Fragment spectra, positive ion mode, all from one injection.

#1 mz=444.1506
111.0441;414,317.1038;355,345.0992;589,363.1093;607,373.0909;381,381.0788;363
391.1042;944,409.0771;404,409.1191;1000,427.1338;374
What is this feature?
The ion is C19H26NO11+. A better scan would help confirm this. RT 79 s.

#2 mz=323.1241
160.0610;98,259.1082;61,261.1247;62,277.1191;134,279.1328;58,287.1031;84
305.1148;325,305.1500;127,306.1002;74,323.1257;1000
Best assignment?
The ion is C15H19N2O6+. RT 79 s.

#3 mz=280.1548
138.1284;18 [C9H16N+],159.0592;16,182.1180;21 [C10H16NO2+ (C5H6O2 lost)],220.1346;16,234.1499;17 [C14H20NO2+ (CH2O2 lost)],262.1080;32
262.1288;18,262.1824;16,263.0983;31,280.1555;1000 [C15H22NO4+ (precursor)]
Best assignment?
Tentative composition C15H22NO4+. RT 49 s.

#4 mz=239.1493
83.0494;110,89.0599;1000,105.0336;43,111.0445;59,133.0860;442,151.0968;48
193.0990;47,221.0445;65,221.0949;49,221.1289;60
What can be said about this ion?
Tentative formulas, best first: C10H23O6+ (score 0.62, explains 62%). Top candidate: [M+H]+ of C10H22O6. If C10H23O6+: peaks explained: 151.0968 C6H15O4+, 133.0860 C6H13O3+, 111.0445 C6H7O2+, 105.0336 C7H5O+, 89.0599 C4H9O2+, 83.0494 C5H7O+. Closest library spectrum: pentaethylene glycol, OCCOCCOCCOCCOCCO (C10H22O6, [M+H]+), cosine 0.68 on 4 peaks; too weak to name it. RT 49 s.

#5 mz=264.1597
101.0599;23 [C5H9O2+],144.0657;36 [C6H10NO3+],184.0974;19 [C9H14NO3+ (C6H8 lost)],204.1027;17 [C12H14NO2+ (C3H8O lost)],211.0960;17,214.1073;33
218.1176;32 [C13H16NO2+ (C2H6O lost)],246.1124;84,246.1531;17,264.1598;1000 [C15H22NO3+ (precursor)]
Annotation?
Tentative composition C15H22NO3+. RT 59 s.

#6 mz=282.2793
81.0702;252 [C6H9+],83.0857;395 [C6H11+],95.0856;263 [C7H11+],97.1014;428 [C7H13+],111.1168;250 [C8H15+],114.0919;194 [C6H12NO+]
135.1172;262 [C10H15+],247.2429;295 [C18H31+ (H2O + NH3 lost)],265.2531;272 [C18H33O+ (NH3 lost)],282.2794;1000 [C18H36NO+ (precursor)]
Best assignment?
A weak lead: FA 18:1 amide, C18H35NO, [M+H]+. RT 15 s.

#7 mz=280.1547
87.0441;19 [C4H7O2+],99.0441;52 [C5H7O2+],111.0440;24 [C6H7O2+],216.0842;24,227.0911;35,234.1110;26
248.0914;19,262.1042;69,263.1016;19,280.1554;1000 [C15H22NO4+ (precursor)]
Identity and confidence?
Tentative composition C15H22NO4+. RT 58 s.

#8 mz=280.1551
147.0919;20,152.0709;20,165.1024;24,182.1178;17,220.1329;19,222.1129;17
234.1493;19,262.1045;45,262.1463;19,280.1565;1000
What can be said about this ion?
Losses from the precursor: CH2O2 to 234.1493, C2H4O2 to 220.1329. Fragments with one fitting formula: 152.0709 C8H10NO2+, 147.0919 C9H11N2+. No confident formula. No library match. RT 40 s.

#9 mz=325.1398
261.1254;50,279.0984;46 [C13H15N2O5+ (C2H6O lost)],279.1351;53 [C14H19N2O4+ (CH2O2 lost)],289.1180;68 [C15H17N2O4+ (2 H2O lost)],290.1031;43 [C15H16NO5+ (H2O + NH3 lost)],307.0930;139
307.1294;231 [C15H19N2O5+ (H2O lost)],307.1657;63,308.1183;84,325.1417;1000 [C15H21N2O6+ (precursor)]
What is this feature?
C15H21N2O6+; most likely C15H20N2O6 as [M+H]+. No structure assigned. RT 67 s.

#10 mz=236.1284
107.0493;48 [C7H7O+],130.0865;56 [C6H12NO2+],159.0655;77,176.1063;24 [C11H14NO+ (C2H4O2 lost)],190.0856;23 [C11H12NO2+ (C2H6O lost)],190.1221;25 [C12H16NO+ (CH2O2 lost)]
208.0245;39,218.0818;35,218.1182;89 [C13H16NO2+ (H2O lost)],236.1290;1000 [C13H18NO3+ (precursor)]
Which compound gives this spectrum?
C13H18NO3+; most likely C13H17NO3 as [M+H]+. No structure assigned. RT 70 s.
Ranked candidates for C13H17NO3 [M+H]+: O=C(O)C1(NCc2ccccc2O)CCCC1 (8%); Virosine B, O=C1C=C2CC3C(O)CC2(O1)C1CCCCN31 (5%); other (87%)

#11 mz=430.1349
303.0872;391 [C16H15O6+],331.0815;497 [C17H15O7+ (CH9NO4 lost)],349.0932;634 [C17H17O8+ (CH7NO3 lost)],359.0744;269,359.1124;276,367.1050;295
377.0839;788,377.1310;521 [C15H23NO10+•],395.0963;1000,413.1055;570
Identity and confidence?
The ion is C18H24NO11+. RT 81 s.

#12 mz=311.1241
75.0443;90 [C3H7O2+],85.0286;53 [C4H5O2+],247.1092;78,265.1183;95 [C13H17N2O4+ (CH2O2 lost)],275.1034;137 [C14H15N2O4+ (2 H2O lost)],275.1391;56
293.1137;412 [C14H17N2O5+ (H2O lost)],293.1524;115,294.1005;86,311.1251;1000 [C14H19N2O6+ (precursor)]
Annotation?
C14H19N2O6+; most likely C14H18N2O6 as [M+H]+. No structure assigned. RT 60 s.

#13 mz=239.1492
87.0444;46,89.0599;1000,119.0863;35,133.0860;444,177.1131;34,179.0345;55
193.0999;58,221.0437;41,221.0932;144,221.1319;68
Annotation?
Tentative formulas, best first: C10H23O6+ (score 0.77, explains 52%). Top candidate: [M+H]+ of C10H22O6. If C10H23O6+: assigned ions: 133.0860 C6H13O3+, 89.0599 C4H9O2+, 87.0444 C4H7O2+. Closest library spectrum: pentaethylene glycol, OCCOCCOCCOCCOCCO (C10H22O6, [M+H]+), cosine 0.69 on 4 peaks; too weak to name it. RT 69 s.

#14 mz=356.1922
75.0444;299 [C3H7O2+],85.0287;635 [C4H5O2+],97.0286;378 [C5H5O2+],99.0443;577 [C5H7O2+],127.0392;1000 [C6H7O3+],129.0549;404 [C6H9O3+]
145.0498;338 [C6H9O4+],159.0657;313 [C7H11O4+],321.1020;290,339.1142;384
Annotation?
C14H30NO9+; most likely C14H26O9 as [M+NH4]+. No structure assigned. RT 48 s.

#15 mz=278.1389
126.0551;17 [C6H8NO2+],168.0660;15 [C8H10NO3+],216.1372;21,232.0974;17 [C13H14NO3+ (C2H6O lost)],232.1344;19 [C14H18NO2+ (CH2O2 lost)],243.0857;17
260.0942;26,260.1301;56,260.1653;19,278.1400;1000 [C15H20NO4+ (precursor)]
Best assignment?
Tentative composition C15H20NO4+. RT 67 s.

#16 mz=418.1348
111.0443;410 [C6H7O2+],129.0547;490 [C6H9O3+],147.0654;356 [C6H11O4+],183.1016;220 [C10H15O3+],201.1122;1000 [C10H17O4+],319.0815;240 [C16H15O7+ (CH9NO4 lost)]
337.0924;335 [C16H17O8+ (CH7NO3 lost)],365.0871;301 [C17H17O9+ (2 H2O + NH3 lost)],383.0964;411 [C17H19O10+ (H2O + NH3 lost)],401.2181;286
Which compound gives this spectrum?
C17H24NO11+; most likely C17H20O11 as [M+NH4]+. No structure assigned. RT 75 s.

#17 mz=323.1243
85.0286;45 [C4H5O2+],116.0708;50 [C5H10NO2+],217.1183;52,261.1241;55 [C14H17N2O3+ (CH2O3 lost)],277.1181;104 [C14H17N2O4+ (CH2O2 lost)],287.1031;68 [C15H15N2O4+ (2 H2O lost)]
305.1138;269 [C15H17N2O5+ (H2O lost)],305.1491;100,306.0983;47 [C15H16NO6+ (NH3 lost)],323.1249;1000 [C15H19N2O6+ (precursor)]
Best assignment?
The ion is C15H19N2O6+. A better scan would help confirm this. RT 64 s.

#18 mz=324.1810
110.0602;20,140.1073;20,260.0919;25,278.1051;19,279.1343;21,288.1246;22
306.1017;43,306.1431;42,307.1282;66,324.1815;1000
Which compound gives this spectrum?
Tentative composition C17H26NO5+. RT 79 s.

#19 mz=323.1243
83.0493;319 [C5H7O+],111.0442;329 [C6H7O2+],260.0929;300 [C14H14NO4+ (CH5NO2 lost)],278.1078;347,288.0872;307 [C15H14NO5+ (H2O + NH3 lost)],306.1012;492
306.1421;572,306.1714;357,307.0933;360 [C14H15N2O6+ (CH4 lost)],307.1286;1000
What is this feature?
Tentative composition C15H19N2O6+. RT 73 s.

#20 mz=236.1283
107.0493;62 [C7H7O+],130.0865;73 [C6H12NO2+],159.0654;87,176.1085;20,190.0860;24 [C11H12NO2+ (C2H6O lost)],190.1222;30 [C12H16NO+ (CH2O2 lost)]
208.0244;70,218.0827;37,218.1184;94 [C13H16NO2+ (H2O lost)],236.1299;1000 [C13H18NO3+ (precursor)]
Identity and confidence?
C13H18NO3+; most likely C13H17NO3 as [M+H]+. No structure assigned. RT 78 s.

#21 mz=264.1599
84.0447;14 [C4H6NO+],101.0599;23 [C5H9O2+],111.0442;12 [C6H7O2+],126.0551;19 [C6H8NO2+],160.1125;12 [C11H14N+],218.1183;24 [C13H16NO2+ (C2H6O lost)]
220.1337;14 [C13H18NO2+ (C2H4O lost)],246.1128;54,246.1510;21,264.1599;1000 [C15H22NO3+ (precursor)]
Best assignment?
The ion is C15H22NO3+. RT 51 s.

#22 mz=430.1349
331.0823;431 [C17H15O7+ (CH9NO4 lost)],331.1182;281,349.0931;567 [C17H17O8+ (CH7NO3 lost)],359.0769;246 [C18H15O8+ (H9NO3 lost)],359.1153;312,367.1046;336
377.0836;619,377.1309;368 [C15H23NO10+•],395.0961;1000,413.1075;401 [C18H21O11+ (NH3 lost)]
Which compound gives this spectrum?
The ion is C18H24NO11+. RT 73 s.

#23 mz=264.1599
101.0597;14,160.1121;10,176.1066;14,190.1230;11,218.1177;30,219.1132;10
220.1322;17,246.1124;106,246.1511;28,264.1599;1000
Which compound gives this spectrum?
The ion is C15H22NO3+. RT 45 s.

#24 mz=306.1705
116.0708;17 [C5H10NO2+],121.0286;24 [C7H5O2+],126.0555;17 [C6H8NO2+],129.0184;36 [C5H5O4+],130.0217;25,138.0552;24 [C7H8NO2+]
262.1803;21 [C16H24NO2+ (CO2 lost)],288.1254;19,288.1644;21,306.1711;1000 [C17H24NO4+ (precursor)]
What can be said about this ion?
Tentative composition C17H24NO4+. RT 52 s.

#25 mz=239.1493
87.0443;20,89.0599;1000 [C4H9O2+ (piece *CCOCCO)],107.0704;21,133.0861;427 [C6H13O3+ (piece *CCOCCOCCO)],151.0968;33,177.1127;40 [C8H17O4+ (piece *CCOCCOCCOCCO)]
195.1239;23,203.1186;21,221.1295;37,224.1160;29
What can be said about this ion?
Likely pentaethylene glycol, OCCOCCOCCOCCOCCO (C10H22O6, [M+H]+). Class: Organooxygen compounds. RT 43 s.
Ranked candidates for C10H22O6 [M+H]+: pentaethylene glycol, OCCOCCOCCOCCOCCO (84%); other (16%)

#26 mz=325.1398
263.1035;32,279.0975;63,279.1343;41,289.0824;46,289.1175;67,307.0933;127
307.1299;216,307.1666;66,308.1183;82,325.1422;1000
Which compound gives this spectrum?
Losses from the precursor: H2O to 307.1299, 2 H2O to 289.1175, CH2O2 to 279.1343, C2H6O to 279.0975. No confident formula. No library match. RT 61 s.

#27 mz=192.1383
91.0541;23,100.0759;58 [C5H10NO+ (C7H8 lost)],109.0648;21,118.0864;243,119.0493;1000 [C8H7O+ (C4H11N lost)],128.0194;132
132.0657;44,138.0341;19,174.1130;21,192.1384;758 [C12H18NO+ (precursor)]
Best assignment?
The ion is C12H18NO+. Class: Benzene and substituted derivatives. A better scan would help confirm this. RT 37 s.

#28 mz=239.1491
83.0493;36,87.0444;45 [C4H7O2+],89.0599;1000 [C4H9O2+ (piece *CCOCCO)],133.0861;445 [C6H13O3+ (piece *CCOCCOCCO)],151.0965;39,177.1137;35
179.0352;34,193.0988;40,221.0935;108,221.1326;56
What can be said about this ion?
Likely pentaethylene glycol, OCCOCCOCCOCCOCCO (C10H22O6, [M+H]+). Class: Organooxygen compounds. RT 62 s.
Ranked candidates for C10H22O6 [M+H]+: pentaethylene glycol, OCCOCCOCCOCCOCCO (81%); other (19%)

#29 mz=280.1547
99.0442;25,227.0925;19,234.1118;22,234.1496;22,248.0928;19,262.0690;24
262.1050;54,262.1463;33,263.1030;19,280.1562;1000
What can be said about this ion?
The ion is C15H22NO4+. A better scan would help confirm this. RT 78 s.

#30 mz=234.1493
111.0441;18 [C6H7O2+],138.0552;25 [C7H8NO2+ (C7H12 lost)],176.1080;18 [C11H14NO+ (C3H6O lost)],181.0861;24,188.1063;23 [C12H14NO+ (C2H6O lost)],199.0967;48
216.1033;49,216.1395;29 [C14H18NO+ (H2O lost)],217.1073;40,234.1489;1000 [C14H20NO2+ (precursor)]
Best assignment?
Tentative composition C14H20NO2+. A better scan would help confirm this. RT 48 s.

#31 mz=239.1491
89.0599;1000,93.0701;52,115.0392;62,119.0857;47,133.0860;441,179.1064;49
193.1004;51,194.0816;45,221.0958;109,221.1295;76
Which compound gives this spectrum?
Fragments with one fitting formula: 133.0860 C6H13O3+, 89.0599 C4H9O2+. Tentative formulas, best first: C10H23O6+ (score 0.46, explains 67%). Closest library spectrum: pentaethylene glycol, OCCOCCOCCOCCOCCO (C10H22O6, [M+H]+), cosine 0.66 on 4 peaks; too weak to name it. RT 76 s.

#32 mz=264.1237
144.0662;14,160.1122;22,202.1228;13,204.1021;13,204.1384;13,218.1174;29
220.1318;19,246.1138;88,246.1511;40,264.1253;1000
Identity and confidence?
Losses from the precursor: H2O to 246.1138, CH2O2 to 218.1174, C2H4O2 to 204.1021. Fragments with one fitting formula: 160.1122 C11H14N+, 144.0662 C6H10NO3+. No confident formula. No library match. RT 39 s.

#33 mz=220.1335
84.0446;62 [C4H6NO+],110.0603;101 [C6H8NO+],111.0442;64 [C6H7O2+],114.0552;44 [C5H8NO2+],126.0552;99 [C6H8NO2+ (C7H10 lost)],128.0708;148 [C6H10NO2+ (C7H8 lost)]
152.0708;54 [C8H10NO2+ (C5H8 lost)],170.0814;83,202.1070;73,220.1335;1000 [C13H18NO2+ (precursor)]
Annotation?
C13H18NO2+; most likely C13H17NO2 as [M+H]+. No structure assigned. RT 66 s.

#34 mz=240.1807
89.0599;557 [C4H9O2+],103.0391;382 [C4H7O3+],133.0861;373,194.0813;108,195.1234;1000 [C8H19O5+ (C2H7N lost)],204.1030;67
222.0403;105,222.0753;171,222.1098;123,222.1481;118
Which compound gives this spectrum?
C10H26NO5+; most likely C10H22O5 as [M+NH4]+. No structure assigned. A better scan would help confirm this. RT 81 s.

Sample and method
Source given for the study: environmental samples
MS platform: Q Exactive
Study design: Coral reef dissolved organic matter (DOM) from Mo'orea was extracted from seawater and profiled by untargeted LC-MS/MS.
Material: seawater DOM (PPL extract)
Method: Q Exactive LC-MS/MS, PPL extract
Setting: coral reef, Mo'orea
Dataset: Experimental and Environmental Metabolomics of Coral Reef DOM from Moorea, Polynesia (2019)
